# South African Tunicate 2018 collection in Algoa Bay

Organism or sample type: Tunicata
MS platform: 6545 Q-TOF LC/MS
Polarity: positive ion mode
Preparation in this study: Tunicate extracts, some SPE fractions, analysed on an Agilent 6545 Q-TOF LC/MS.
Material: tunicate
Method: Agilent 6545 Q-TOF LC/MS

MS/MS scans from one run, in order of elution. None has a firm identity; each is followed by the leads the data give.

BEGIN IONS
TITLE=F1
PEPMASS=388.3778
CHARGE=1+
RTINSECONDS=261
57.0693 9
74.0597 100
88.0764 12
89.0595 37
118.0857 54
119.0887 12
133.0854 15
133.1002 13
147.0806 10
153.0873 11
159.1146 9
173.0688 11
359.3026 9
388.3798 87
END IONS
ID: Low-mass fragments fit 133.1002 C10H13+, 118.0857 C5H12NO2+, 89.0595 C4H9O2+, 74.0597 C3H8NO+, 57.0693 C4H9+. Possible markers: 89.0595 (polyethylene glycol unit).

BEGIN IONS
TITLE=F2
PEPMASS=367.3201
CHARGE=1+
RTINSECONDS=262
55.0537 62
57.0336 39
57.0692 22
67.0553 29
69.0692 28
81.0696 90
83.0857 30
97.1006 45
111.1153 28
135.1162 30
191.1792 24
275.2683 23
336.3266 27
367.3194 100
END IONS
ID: Low-mass fragments fit 135.1162 C10H15+, 97.1006 C7H13+, 83.0857 C6H11+, 81.0696 C6H9+, 69.0692 C5H9+, 57.0692 C4H9+, 57.0336 C3H5O+, 55.0537 C4H7+.

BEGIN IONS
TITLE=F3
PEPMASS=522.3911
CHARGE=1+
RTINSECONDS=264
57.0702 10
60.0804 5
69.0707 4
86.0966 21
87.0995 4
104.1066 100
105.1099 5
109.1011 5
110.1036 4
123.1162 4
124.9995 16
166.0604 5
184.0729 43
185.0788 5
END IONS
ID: Likely the lipid LPC O-19:1 (C27H56NO6P, [M+H]+). Estimated probability 0.82.
Fragment ions: 184.0729 C5H15NO4P+; 124.9995 C2H6O4P+; 109.1011 C8H13+; 104.1066 C5H14NO+; 86.0966 C5H12N+; 60.0804 C3H10N+; 57.0702 C4H9+

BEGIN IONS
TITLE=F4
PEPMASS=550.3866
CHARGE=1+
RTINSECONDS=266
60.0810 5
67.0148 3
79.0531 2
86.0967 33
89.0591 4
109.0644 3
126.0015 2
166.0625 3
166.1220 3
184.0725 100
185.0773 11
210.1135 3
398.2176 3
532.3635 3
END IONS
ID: Likely the lipid LPC 20:1 or its isomer PC O-20:1 (C28H56NO7P, [M+H]+). Estimated probability 0.86.
Fragment ions: 184.0725 C5H15NO4P+; 86.0967 C5H12N+; 60.0810 C3H10N+

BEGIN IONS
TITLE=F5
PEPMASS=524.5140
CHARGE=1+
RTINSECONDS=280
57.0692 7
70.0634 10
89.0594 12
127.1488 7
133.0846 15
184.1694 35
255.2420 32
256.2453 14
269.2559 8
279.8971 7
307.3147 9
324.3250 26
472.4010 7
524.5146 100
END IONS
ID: Low-mass fragments fit 89.0594 C4H9O2+, 57.0692 C4H9+. Possible markers: 89.0594 (polyethylene glycol unit).

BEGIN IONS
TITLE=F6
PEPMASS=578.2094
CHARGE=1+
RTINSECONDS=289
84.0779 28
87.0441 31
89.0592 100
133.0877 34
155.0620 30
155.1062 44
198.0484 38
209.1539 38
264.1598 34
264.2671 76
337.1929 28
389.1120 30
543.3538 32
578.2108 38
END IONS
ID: Low-mass fragments fit 155.1062 C9H15O2+, 89.0592 C4H9O2+, 87.0441 C4H7O2+. Possible markers: 89.0592 (polyethylene glycol unit).

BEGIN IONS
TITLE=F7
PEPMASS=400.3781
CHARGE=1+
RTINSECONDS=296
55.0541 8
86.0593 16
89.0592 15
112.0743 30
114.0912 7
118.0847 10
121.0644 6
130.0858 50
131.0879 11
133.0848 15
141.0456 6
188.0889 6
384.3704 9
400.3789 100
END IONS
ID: Ion formula probably C24H50NO3+. Estimated probability 0.84.
Fragment ions: 400.3789 precursor; 130.0858 C6H12NO2+; 121.0644 C8H9O+; 114.0912 C6H12NO+; 112.0743 C6H10NO+; 86.0593 C4H8NO+; 55.0541 C4H7+

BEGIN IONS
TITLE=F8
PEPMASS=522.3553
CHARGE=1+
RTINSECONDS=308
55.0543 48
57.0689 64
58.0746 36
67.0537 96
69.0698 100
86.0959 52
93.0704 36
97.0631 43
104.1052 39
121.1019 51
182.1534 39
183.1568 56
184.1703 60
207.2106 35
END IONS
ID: Ion formula probably C26H53NO7P+. Estimated probability 0.75.
Fragment ions: 207.2106 C15H27+; 182.1534 C11H20NO+; 93.0704 C7H9+; 86.0959 C5H12N+; 69.0698 C5H9+; 67.0537 C5H7+; 57.0689 C4H9+; 55.0543 C4H7+

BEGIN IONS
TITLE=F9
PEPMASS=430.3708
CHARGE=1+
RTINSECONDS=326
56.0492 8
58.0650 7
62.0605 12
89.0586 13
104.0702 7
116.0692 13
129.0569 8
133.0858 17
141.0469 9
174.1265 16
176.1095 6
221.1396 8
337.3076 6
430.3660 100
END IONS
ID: Low-mass fragments fit 174.1265 C12H16N+, 133.0858 C6H13O3+, 104.0702 C4H10NO2+, 89.0586 C4H9O2+, 62.0605 C2H8NO+, 58.0650 C3H8N+, 56.0492 C3H6N+. Possible markers: 133.0858 (polyethylene glycol unit), 89.0586 (polyethylene glycol unit).

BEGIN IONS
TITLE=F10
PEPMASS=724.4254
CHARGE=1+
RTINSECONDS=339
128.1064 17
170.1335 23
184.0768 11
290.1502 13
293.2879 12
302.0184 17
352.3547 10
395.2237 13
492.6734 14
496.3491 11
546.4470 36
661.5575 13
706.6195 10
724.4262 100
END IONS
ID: No confident match or formula.

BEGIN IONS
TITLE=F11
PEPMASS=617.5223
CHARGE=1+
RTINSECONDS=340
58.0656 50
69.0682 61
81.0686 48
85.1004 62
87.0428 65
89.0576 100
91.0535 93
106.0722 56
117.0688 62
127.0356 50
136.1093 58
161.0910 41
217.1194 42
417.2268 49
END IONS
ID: Low-mass fragments fit 161.0910 C6H13N2O3+, 117.0688 C9H9+, 91.0535 C7H7+, 85.1004 C6H13+, 58.0656 C3H8N+. Possible markers: 91.0535 (benzyl or tropylium).

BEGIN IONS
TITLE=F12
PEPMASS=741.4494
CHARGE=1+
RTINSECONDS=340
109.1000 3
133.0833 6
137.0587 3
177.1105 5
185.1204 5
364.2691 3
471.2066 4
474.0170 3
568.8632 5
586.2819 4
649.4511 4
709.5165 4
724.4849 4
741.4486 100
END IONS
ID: Low-mass fragments fit 109.1000 C8H13+.

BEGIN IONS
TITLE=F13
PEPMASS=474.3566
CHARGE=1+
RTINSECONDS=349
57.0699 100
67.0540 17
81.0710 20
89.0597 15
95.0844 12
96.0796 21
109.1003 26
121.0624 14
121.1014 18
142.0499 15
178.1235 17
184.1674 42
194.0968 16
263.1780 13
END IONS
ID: Ion formula probably C29H48NO4+. Estimated probability 0.60.
Fragment ions: 142.0499 C6H8NO3+; 121.1014 C9H13+; 109.1003 C8H13+; 96.0796 C6H10N+; 95.0844 C7H11+; 67.0540 C5H7+; 57.0699 C4H9+

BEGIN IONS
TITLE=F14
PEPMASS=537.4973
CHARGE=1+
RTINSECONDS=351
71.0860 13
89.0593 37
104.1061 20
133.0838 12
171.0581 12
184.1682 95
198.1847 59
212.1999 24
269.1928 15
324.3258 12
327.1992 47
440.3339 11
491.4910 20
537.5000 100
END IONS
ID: Neutral losses: CH2O2 to 491.4910. Low-mass fragments fit 104.1061 C5H14NO+, 89.0593 C4H9O2+, 71.0860 C5H11+. Possible markers: 104.1061 (choline), 89.0593 (polyethylene glycol unit).

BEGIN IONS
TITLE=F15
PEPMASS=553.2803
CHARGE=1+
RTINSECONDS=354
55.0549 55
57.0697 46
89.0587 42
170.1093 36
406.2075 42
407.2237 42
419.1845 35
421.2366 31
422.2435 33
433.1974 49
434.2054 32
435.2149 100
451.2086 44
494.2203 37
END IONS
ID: Neutral losses: C5H8O4 to 421.2366. Low-mass fragments fit 89.0587 C4H9O2+, 57.0697 C4H9+, 55.0549 C4H7+. Possible markers: 89.0587 (polyethylene glycol unit).

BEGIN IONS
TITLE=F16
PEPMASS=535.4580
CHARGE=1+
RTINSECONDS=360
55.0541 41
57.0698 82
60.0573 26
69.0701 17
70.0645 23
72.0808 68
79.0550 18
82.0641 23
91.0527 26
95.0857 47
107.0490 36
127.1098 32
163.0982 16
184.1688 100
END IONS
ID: Low-mass fragments fit 107.0490 C7H7O+, 95.0857 C7H11+, 82.0641 C5H8N+, 72.0808 C4H10N+, 70.0645 C4H8N+, 69.0701 C5H9+, 57.0698 C4H9+, 55.0541 C4H7+. Possible markers: 70.0645 (proline immonium).

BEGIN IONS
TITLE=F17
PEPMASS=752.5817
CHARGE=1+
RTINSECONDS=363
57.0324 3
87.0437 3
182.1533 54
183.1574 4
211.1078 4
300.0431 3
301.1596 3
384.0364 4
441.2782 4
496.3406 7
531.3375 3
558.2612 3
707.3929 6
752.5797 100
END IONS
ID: Low-mass fragments fit 87.0437 C4H7O2+, 57.0324 C3H5O+.

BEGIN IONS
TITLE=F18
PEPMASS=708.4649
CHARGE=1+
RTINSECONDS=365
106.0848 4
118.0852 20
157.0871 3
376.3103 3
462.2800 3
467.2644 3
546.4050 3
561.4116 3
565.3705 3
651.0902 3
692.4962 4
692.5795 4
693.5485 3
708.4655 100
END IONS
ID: Low-mass fragments fit 118.0852 C5H12NO2+.

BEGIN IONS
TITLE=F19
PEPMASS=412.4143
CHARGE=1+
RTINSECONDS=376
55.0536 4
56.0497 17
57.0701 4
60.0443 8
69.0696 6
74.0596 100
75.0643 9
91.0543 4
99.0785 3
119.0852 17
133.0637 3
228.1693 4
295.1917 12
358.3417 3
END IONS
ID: Ion formula probably C26H54NO2+. Estimated probability 0.62.
Fragment ions: 119.0852 C9H11+; 74.0596 C3H8NO+; 69.0696 C5H9+; 60.0443 C2H6NO+; 57.0701 C4H9+; 56.0497 C3H6N+

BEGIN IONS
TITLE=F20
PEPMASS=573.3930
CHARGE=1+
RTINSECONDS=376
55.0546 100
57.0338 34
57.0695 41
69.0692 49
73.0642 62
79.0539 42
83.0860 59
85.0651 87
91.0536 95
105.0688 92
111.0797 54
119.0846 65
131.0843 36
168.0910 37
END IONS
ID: Ranked ion formulas (unconfirmed): C38H53O4+, score 0.65. If C38H53O4+: fragment formulas: 131.0843 C10H11+, 119.0846 C9H11+, 111.0797 C7H11O+, 105.0688 C8H9+, 91.0536 C7H7+, 85.0651 C5H9O+, 83.0860 C6H11+, 79.0539 C6H7+, 73.0642 C4H9O+, 69.0692 C5H9+, 57.0695 C4H9+, 57.0338 C3H5O+, 55.0546 C4H7+.

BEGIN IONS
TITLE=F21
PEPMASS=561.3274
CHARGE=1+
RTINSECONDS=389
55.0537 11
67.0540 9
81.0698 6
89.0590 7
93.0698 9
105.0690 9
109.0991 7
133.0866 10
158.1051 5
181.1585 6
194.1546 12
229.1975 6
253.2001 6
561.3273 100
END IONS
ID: Low-mass fragments fit 105.0690 C8H9+, 93.0698 C7H9+, 89.0590 C4H9O2+, 81.0698 C6H9+, 67.0540 C5H7+, 55.0537 C4H7+. Possible markers: 89.0590 (polyethylene glycol unit).

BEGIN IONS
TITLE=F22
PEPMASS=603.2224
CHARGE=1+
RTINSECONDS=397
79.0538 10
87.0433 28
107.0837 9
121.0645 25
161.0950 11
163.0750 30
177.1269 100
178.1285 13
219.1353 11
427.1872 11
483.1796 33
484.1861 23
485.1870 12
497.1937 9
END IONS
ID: Neutral losses: C6H8O6 to 427.1872. Low-mass fragments fit 121.0645 C8H9O+, 87.0433 C4H7O2+, 79.0538 C6H7+.

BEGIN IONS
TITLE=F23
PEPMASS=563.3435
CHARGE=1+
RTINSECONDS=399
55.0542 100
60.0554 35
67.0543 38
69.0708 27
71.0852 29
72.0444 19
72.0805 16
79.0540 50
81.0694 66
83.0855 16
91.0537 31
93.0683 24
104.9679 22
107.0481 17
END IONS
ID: Low-mass fragments fit 91.0537 C7H7+, 83.0855 C6H11+, 81.0694 C6H9+, 79.0540 C6H7+, 72.0805 C4H10N+, 72.0444 C3H6NO+, 71.0852 C5H11+, 67.0543 C5H7+, 55.0542 C4H7+. Possible markers: 91.0537 (benzyl or tropylium).

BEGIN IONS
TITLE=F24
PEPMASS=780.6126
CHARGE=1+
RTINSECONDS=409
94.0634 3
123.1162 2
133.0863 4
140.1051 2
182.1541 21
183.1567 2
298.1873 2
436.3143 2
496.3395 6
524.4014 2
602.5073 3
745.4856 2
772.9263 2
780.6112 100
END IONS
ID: Low-mass fragments fit 123.1162 C9H15+.

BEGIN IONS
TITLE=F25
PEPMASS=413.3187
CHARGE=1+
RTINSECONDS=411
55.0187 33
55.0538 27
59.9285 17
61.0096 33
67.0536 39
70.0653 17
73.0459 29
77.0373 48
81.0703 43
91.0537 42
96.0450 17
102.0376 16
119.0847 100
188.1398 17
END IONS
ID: Low-mass fragments fit 119.0847 C9H11+, 91.0537 C7H7+, 81.0703 C6H9+, 70.0653 C4H8N+, 67.0536 C5H7+, 55.0538 C4H7+. Possible markers: 91.0537 (benzyl or tropylium), 70.0653 (proline immonium).

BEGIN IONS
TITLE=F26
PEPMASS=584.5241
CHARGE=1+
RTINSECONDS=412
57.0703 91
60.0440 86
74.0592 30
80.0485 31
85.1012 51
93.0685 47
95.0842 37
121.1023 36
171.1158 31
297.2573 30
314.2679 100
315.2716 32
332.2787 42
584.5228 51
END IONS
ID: Ion formula probably C35H70NO5+. Estimated probability 0.61.
Fragment ions: 584.5228 precursor; 332.2787 C18H38NO4+; 314.2679 C18H36NO3+; 297.2573 C22H33+; 171.1158 C13H15+; 95.0842 C7H11+; 85.1012 C6H13+; 57.0703 C4H9+

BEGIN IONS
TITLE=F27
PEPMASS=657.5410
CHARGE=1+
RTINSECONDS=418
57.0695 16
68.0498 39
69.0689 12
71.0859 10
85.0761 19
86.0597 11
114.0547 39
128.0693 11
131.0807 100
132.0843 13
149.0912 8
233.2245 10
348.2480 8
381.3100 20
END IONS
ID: Ranked ion formulas (unconfirmed): C37H73N2O7+, score 0.40. Low-mass fragments fit 149.0912 C5H13N2O3+, 131.0807 C5H11N2O2+, 114.0547 C5H8NO2+, 86.0597 C4H8NO+, 85.0761 C4H9N2+, 71.0859 C5H11+, 69.0689 C5H9+, 68.0498 C4H6N+, 57.0695 C4H9+.

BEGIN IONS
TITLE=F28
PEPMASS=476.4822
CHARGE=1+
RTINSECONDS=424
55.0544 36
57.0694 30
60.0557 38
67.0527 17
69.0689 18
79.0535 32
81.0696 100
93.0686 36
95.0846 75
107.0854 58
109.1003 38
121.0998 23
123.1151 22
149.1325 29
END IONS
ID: Ranked ion formulas (unconfirmed): C32H62NO+, score 0.87. If C32H62NO+: main product ions: 149.1325 C11H17+, 121.0998 C9H13+, 109.1003 C8H13+, 107.0854 C8H11+, 95.0846 C7H11+, 93.0686 C7H9+, 81.0696 C6H9+, 79.0535 C6H7+, 69.0689 C5H9+, 57.0694 C4H9+, 55.0544 C4H7+.

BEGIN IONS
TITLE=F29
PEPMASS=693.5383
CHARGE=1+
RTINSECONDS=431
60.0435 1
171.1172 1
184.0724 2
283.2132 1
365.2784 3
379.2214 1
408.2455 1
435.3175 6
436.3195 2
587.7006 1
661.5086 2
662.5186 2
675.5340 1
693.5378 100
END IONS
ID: Neutral losses: CH4O to 661.5086. Low-mass fragments fit 60.0435 C2H6NO+.
